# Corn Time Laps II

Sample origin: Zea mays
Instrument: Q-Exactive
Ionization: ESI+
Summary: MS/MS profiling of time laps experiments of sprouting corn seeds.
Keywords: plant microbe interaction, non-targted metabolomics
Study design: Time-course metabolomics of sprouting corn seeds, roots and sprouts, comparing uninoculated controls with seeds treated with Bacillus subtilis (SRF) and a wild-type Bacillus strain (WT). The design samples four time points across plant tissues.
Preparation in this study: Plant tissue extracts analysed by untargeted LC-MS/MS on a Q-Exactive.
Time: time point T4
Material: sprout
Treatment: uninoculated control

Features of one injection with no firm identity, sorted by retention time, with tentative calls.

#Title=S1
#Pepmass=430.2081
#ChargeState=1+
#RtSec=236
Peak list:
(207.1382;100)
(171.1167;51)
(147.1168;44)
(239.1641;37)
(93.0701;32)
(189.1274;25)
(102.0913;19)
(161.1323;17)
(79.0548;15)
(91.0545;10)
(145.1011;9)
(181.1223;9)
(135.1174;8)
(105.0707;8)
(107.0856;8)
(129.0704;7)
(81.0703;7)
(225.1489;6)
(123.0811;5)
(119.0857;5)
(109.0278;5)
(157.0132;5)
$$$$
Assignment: Likely formula C20H28O9 ([M+NH4]+, ion C20H32NO9+). (p = 0.81).
Annotated peaks: m/z 79.0548 C6H7+; m/z 81.0703 C6H9+; m/z 91.0545 C7H7+; m/z 93.0701 C7H9+; m/z 105.0707 C8H9+; m/z 107.0856 C8H11+; m/z 109.0278 C6H5O2+; m/z 119.0857 C9H11+; m/z 123.0811 C8H11O+; m/z 129.0704 C10H9+; m/z 135.1174 C10H15+; m/z 145.1011 C11H13+; m/z 147.1168 C11H15+; m/z 157.0132 C6H5O5+; m/z 161.1323 C12H17+; m/z 171.1167 C13H15+; m/z 181.1223 C11H17O2+; m/z 189.1274 C13H17O+; m/z 207.1382 C13H19O2+; m/z 225.1489 C13H21O3+; m/z 239.1641 C14H23O3+

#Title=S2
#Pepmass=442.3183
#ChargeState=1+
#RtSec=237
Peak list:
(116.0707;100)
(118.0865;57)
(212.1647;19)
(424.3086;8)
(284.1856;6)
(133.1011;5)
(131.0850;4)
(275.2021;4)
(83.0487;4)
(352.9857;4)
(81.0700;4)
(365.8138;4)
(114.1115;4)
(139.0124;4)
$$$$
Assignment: Ion formula probably C24H44NO6+. A better scan would help confirm this. (p = 0.62).
Annotated peaks: m/z 83.0487 C5H7O+; m/z 116.0707 C5H10NO2+; m/z 118.0865 C5H12NO2+; m/z 131.0850 C10H11+; m/z 133.1011 C10H13+; m/z 212.1647 C12H22NO2+; m/z 284.1856 C15H26NO4+

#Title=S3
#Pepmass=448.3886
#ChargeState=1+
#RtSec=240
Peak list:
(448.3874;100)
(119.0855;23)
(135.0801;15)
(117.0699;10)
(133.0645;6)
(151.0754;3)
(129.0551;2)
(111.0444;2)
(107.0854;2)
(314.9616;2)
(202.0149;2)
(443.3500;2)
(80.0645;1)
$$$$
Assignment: Likely formula C25H51N3O2 ([M+Na]+, ion C25H51N3NaO2+). Another ion of the same compound would help confirm this. (p = 0.83).
Annotated peaks: m/z 107.0854 C8H11+; m/z 111.0444 C6H7O2+; m/z 117.0699 C9H9+; m/z 119.0855 C9H11+; m/z 133.0645 C9H9O+; m/z 135.0801 C9H11O+; m/z 151.0754 C9H11O2+; m/z 448.3874 precursor

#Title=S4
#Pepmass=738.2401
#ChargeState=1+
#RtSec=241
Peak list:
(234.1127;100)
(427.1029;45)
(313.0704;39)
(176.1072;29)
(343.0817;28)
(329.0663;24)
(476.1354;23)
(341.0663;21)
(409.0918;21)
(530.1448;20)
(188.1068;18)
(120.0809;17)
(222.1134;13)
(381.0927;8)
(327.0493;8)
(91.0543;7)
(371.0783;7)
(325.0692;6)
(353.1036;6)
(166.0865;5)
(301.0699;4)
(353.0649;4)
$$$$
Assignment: Low-mass fragments fit 120.0809 C8H10N+, 91.0543 C7H7+. Formula candidates: C37H40NO15+, score 0.46.

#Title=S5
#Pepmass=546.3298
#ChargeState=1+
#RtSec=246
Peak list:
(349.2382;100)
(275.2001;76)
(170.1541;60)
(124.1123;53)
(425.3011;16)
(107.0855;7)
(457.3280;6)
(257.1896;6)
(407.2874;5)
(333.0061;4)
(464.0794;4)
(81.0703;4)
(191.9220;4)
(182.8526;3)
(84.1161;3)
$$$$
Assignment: Ion formula probably C27H48NO10+. A better scan would help confirm this. (p = 0.83).
Annotated peaks: m/z 107.0855 C8H11+; m/z 170.1541 C10H20NO+; m/z 257.1896 C18H25O+; m/z 275.2001 C18H27O2+; m/z 349.2382 C21H33O4+

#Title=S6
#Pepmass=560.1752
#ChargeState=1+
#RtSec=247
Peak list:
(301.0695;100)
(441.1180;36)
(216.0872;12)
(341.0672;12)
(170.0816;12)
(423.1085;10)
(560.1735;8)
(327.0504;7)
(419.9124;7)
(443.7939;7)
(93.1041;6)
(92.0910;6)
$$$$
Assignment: Ion formula probably C27H30NO12+. A better scan would help confirm this. (p = 0.78).
Annotated peaks: m/z 170.0816 C8H12NO3+; m/z 216.0872 C9H14NO5+; m/z 301.0695 C16H13O6+; m/z 327.0504 C17H11O7+; m/z 341.0672 C18H13O7+; m/z 423.1085 C23H19O8+; m/z 441.1180 C23H21O9+; m/z 560.1735 precursor

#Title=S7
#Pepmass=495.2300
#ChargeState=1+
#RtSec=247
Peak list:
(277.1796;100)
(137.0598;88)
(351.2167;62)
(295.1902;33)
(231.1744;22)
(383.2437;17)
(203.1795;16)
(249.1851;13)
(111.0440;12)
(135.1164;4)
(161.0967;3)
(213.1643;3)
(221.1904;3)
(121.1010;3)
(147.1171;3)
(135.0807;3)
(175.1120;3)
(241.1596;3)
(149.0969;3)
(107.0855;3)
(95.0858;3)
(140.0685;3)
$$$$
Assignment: Formula candidates: C19H35N4O11+, score 0.26.

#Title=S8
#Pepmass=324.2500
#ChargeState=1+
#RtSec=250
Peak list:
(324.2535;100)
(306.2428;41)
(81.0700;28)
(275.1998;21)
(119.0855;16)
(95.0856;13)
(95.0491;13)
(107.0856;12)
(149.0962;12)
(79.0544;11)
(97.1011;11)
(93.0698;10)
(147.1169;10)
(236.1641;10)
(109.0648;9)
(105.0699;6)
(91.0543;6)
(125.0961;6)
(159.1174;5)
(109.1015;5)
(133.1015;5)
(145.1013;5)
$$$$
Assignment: Low-mass fragments fit 119.0855 C9H11+, 109.1015 C8H13+, 109.0648 C7H9O+, 107.0856 C8H11+, 105.0699 C8H9+, 97.1011 C7H13+, 95.0856 C7H11+, 95.0491 C6H7O+, 93.0698 C7H9+, 91.0543 C7H7+, 81.0700 C6H9+, 79.0544 C6H7+.

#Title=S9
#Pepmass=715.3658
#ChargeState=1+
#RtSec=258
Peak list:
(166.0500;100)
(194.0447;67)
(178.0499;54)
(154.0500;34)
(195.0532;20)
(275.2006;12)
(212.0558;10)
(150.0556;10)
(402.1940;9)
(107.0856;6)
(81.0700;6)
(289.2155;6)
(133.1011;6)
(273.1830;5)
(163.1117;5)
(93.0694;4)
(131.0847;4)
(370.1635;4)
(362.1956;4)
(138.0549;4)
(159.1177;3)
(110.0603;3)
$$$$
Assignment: Low-mass fragments fit 154.0500 C7H8NO3+, 133.1011 C10H13+, 107.0856 C8H11+, 81.0700 C6H9+.

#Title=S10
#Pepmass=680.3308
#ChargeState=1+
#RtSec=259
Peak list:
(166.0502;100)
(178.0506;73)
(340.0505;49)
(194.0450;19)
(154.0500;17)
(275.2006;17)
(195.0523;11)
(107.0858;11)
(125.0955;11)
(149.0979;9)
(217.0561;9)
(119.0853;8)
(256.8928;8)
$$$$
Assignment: Low-mass fragments fit 154.0500 C7H8NO3+, 119.0853 C9H11+, 107.0858 C8H11+. Formula candidates: C34H50NO13+, score 0.09.

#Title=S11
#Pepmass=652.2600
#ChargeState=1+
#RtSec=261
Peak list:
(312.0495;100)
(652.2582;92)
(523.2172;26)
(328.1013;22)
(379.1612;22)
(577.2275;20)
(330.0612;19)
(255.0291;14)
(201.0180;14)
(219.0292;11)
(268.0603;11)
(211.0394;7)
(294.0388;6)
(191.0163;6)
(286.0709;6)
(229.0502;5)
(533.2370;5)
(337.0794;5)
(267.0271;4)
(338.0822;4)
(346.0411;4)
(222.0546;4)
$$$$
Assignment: Neutral losses: C2H5NO2 to 577.2275, C5H7NO3 to 523.2172. Formula candidates: C31H42NO14+, score 0.67. Assuming C31H42NO14+: fragment formulas: 577.2275 C29H37O12+, 533.2370 C28H37O10+, 523.2172 C26H35O11+, 379.1612 C16H27O10+, 346.0411 C12H12NO11+, 338.0822 C22H12NO3+, 330.0612 C16H12NO7+, 328.1013 C14H18NO8+, 312.0495 C16H10NO6+, 286.0709 C15H12NO5+, 268.0603 C15H10NO4+, 229.0502 C13H9O4+, 219.0292 C11H7O5+, 211.0394 C13H7O3+.

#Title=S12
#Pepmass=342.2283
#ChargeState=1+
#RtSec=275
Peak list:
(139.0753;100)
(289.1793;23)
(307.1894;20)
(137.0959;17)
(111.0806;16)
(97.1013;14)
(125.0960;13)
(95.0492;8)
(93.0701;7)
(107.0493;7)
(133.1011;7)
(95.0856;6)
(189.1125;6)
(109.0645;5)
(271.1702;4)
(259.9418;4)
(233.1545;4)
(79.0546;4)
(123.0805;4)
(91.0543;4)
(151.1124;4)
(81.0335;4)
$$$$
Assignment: Ion formula probably C18H32NO5+. (p = 0.82).
Annotated peaks: m/z 93.0701 C7H9+; m/z 95.0492 C6H7O+; m/z 95.0856 C7H11+; m/z 97.1013 C7H13+; m/z 107.0493 C7H7O+; m/z 109.0645 C7H9O+; m/z 111.0806 C7H11O+; m/z 125.0960 C8H13O+; m/z 133.1011 C10H13+; m/z 137.0959 C9H13O+; m/z 139.0753 C8H11O2+; m/z 189.1125 C9H17O4+; m/z 271.1702 C18H23O2+; m/z 289.1793 C18H25O3+; m/z 307.1894 C18H27O4+

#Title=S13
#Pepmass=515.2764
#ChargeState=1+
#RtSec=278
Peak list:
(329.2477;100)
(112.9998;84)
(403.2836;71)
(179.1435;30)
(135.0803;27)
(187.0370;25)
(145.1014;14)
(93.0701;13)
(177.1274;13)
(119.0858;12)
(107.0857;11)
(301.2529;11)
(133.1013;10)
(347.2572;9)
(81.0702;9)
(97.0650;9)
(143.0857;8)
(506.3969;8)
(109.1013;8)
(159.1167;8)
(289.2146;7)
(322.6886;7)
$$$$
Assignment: Low-mass fragments fit 159.1167 C12H15+, 145.1014 C11H13+, 143.0857 C11H11+, 133.1013 C10H13+, 119.0858 C9H11+, 109.1013 C8H13+, 107.0857 C8H11+, 97.0650 C6H9O+, 93.0701 C7H9+, 81.0702 C6H9+. Formula candidates: C26H44O8P+, score 0.31.

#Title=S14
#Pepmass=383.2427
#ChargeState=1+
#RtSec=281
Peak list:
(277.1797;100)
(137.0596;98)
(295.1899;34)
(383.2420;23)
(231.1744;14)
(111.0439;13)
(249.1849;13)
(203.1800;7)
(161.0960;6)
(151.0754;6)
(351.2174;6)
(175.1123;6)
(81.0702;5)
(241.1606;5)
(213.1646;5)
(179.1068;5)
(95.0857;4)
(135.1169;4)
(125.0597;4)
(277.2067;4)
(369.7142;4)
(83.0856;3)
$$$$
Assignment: Likely formula C21H34O6 ([M+H]+, ion C21H35O6+). (p = 0.79).
Annotated peaks: m/z 81.0702 C6H9+; m/z 95.0857 C7H11+; m/z 111.0439 C6H7O2+; m/z 137.0596 C8H9O2+; m/z 151.0754 C9H11O2+; m/z 161.0960 C11H13O+; m/z 175.1123 C12H15O+; m/z 179.1068 C11H15O2+; m/z 203.1800 C15H23+; m/z 231.1744 C16H23O+; m/z 249.1849 C16H25O2+; m/z 277.1797 C17H25O3+; m/z 295.1899 C17H27O4+; m/z 351.2174 C20H31O5+; m/z 383.2420 precursor

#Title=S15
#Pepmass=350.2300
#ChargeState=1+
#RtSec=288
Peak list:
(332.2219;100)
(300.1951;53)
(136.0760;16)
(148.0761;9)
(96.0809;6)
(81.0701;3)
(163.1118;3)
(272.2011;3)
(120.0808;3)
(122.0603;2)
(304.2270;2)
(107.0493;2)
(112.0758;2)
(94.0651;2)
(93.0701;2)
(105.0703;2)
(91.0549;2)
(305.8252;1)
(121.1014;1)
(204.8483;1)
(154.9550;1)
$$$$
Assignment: Ion formula C18H33NNaO4+; adduct and structure open. Another ion of the same compound would help confirm this.

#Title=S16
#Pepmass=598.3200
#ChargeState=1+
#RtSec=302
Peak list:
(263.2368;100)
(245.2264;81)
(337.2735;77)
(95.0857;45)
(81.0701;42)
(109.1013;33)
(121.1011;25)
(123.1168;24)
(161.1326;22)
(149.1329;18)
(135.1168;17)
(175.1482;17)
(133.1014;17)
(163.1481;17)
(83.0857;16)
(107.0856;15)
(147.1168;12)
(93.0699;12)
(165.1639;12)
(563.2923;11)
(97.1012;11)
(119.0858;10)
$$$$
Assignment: Low-mass fragments fit 165.1639 C12H21+, 163.1481 C12H19+, 161.1326 C12H17+, 149.1329 C11H17+, 147.1168 C11H15+, 135.1168 C10H15+, 133.1014 C10H13+, 123.1168 C9H15+, 121.1011 C9H13+, 119.0858 C9H11+, 109.1013 C8H13+, 107.0856 C8H11+, 97.1012 C7H13+, 95.0857 C7H11+, 93.0699 C7H9+, 83.0857 C6H11+, 81.0701 C6H9+. Formula candidates: C30H48NO11+, score 0.20.

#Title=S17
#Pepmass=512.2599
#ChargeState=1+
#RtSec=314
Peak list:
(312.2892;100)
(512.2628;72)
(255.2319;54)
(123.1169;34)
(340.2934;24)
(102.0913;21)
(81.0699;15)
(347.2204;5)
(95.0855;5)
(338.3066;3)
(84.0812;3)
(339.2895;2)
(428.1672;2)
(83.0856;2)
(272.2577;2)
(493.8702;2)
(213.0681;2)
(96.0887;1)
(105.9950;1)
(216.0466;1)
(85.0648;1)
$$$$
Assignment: Low-mass fragments fit 123.1169 C9H15+, 102.0913 C5H12NO+, 95.0855 C7H11+, 81.0699 C6H9+.

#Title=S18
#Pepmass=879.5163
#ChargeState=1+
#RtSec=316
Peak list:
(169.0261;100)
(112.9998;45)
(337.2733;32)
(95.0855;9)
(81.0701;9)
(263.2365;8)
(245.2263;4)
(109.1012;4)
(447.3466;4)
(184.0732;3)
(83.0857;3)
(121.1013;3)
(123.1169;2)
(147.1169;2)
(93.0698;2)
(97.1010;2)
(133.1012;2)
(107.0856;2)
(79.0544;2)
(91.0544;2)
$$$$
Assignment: Low-mass fragments fit 95.0855 C7H11+, 81.0701 C6H9+.

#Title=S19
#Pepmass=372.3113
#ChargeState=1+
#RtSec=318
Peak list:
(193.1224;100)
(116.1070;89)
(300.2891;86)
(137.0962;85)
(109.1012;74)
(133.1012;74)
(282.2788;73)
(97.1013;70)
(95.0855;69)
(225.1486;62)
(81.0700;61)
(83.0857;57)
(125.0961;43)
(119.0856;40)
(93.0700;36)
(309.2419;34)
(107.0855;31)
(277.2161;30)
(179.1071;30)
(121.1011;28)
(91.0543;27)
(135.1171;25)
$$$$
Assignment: Ion formula probably C21H42NO4+. (p = 0.80).
Annotated peaks: m/z 81.0700 C6H9+; m/z 83.0857 C6H11+; m/z 91.0543 C7H7+; m/z 93.0700 C7H9+; m/z 95.0855 C7H11+; m/z 97.1013 C7H13+; m/z 107.0855 C8H11+; m/z 109.1012 C8H13+; m/z 116.1070 C6H14NO+; m/z 119.0856 C9H11+; m/z 121.1011 C9H13+; m/z 125.0961 C8H13O+; m/z 133.1012 C10H13+; m/z 135.1171 C10H15+; m/z 137.0962 C9H13O+; m/z 179.1071 C11H15O2+; m/z 193.1224 C12H17O2+; m/z 277.2161 C18H29O2+; m/z 282.2788 C18H36NO+; m/z 300.2891 C18H38NO2+; m/z 309.2419 C19H33O3+

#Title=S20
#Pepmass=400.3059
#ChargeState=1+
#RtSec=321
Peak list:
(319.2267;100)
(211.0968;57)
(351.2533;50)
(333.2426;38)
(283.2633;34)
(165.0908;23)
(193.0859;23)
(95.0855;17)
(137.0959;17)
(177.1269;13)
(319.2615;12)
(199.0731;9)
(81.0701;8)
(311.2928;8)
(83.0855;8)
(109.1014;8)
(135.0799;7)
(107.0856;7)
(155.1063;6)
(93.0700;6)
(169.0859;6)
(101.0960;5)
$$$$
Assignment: Ion formula probably C22H42NO5+. (p = 0.83).
Annotated peaks: m/z 81.0701 C6H9+; m/z 83.0855 C6H11+; m/z 93.0700 C7H9+; m/z 95.0855 C7H11+; m/z 101.0960 C6H13O+; m/z 107.0856 C8H11+; m/z 109.1014 C8H13+; m/z 135.0799 C9H11O+; m/z 137.0959 C9H13O+; m/z 155.1063 C9H15O2+; m/z 165.0908 C10H13O2+; m/z 169.0859 C9H13O3+; m/z 177.1269 C12H17O+; m/z 193.0859 C11H13O3+; m/z 211.0968 C11H15O4+; m/z 283.2633 C18H35O2+; m/z 319.2267 C20H31O3+; m/z 333.2426 C21H33O3+; m/z 351.2533 C21H35O4+

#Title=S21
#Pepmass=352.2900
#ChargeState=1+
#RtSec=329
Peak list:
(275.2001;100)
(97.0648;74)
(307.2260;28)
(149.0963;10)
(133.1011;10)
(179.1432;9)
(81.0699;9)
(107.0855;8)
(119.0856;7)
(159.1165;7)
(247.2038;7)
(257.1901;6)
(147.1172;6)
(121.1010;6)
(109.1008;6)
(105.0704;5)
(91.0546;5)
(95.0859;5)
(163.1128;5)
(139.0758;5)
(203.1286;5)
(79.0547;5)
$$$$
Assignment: Low-mass fragments fit 149.0963 C10H13O+, 147.1172 C11H15+, 133.1011 C10H13+, 121.1010 C9H13+, 119.0856 C9H11+, 109.1008 C8H13+, 107.0855 C8H11+, 105.0704 C8H9+, 97.0648 C6H9O+, 95.0859 C7H11+, 91.0546 C7H7+, 81.0699 C6H9+.

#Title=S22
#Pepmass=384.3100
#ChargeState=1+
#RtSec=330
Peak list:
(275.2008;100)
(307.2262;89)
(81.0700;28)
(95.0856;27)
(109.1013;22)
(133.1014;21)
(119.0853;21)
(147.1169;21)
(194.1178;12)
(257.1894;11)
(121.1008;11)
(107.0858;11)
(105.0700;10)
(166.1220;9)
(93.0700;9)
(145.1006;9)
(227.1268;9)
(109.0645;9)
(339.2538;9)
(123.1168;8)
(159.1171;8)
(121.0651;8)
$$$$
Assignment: Low-mass fragments fit 159.1171 C12H15+, 147.1169 C11H15+, 145.1006 C11H13+, 133.1014 C10H13+, 123.1168 C9H15+, 121.1008 C9H13+, 121.0651 C8H9O+, 119.0853 C9H11+, 109.1013 C8H13+, 107.0858 C8H11+, 105.0700 C8H9+, 95.0856 C7H11+, 93.0700 C7H9+, 81.0700 C6H9+. Formula candidates: C22H42NO4+, score 0.46.
